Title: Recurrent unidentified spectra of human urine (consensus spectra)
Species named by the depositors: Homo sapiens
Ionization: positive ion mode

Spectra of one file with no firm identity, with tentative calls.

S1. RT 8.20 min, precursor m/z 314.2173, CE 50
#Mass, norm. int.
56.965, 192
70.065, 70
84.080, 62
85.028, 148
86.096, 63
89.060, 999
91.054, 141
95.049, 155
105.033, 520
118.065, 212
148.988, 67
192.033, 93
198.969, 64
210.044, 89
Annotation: Tentative composition C13H32NO7+. The call may need more than this one scan. Estimated probability 0.54.
Annotated peaks: 105.033 C7H5O+ | 95.049 C6H7O+ | 91.054 C7H7+ | 89.060 C4H9O2+ | 85.028 C4H5O2+

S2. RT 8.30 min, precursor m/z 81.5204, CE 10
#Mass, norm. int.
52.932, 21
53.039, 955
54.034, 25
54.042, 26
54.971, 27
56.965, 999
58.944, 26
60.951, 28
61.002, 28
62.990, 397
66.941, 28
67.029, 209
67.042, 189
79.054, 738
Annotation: No annotation.

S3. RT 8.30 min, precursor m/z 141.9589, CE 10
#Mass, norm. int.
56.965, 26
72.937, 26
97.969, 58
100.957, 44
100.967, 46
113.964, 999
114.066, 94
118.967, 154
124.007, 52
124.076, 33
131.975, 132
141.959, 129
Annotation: Likely inorganic or metal-containing ion. Estimated probability 0.80.
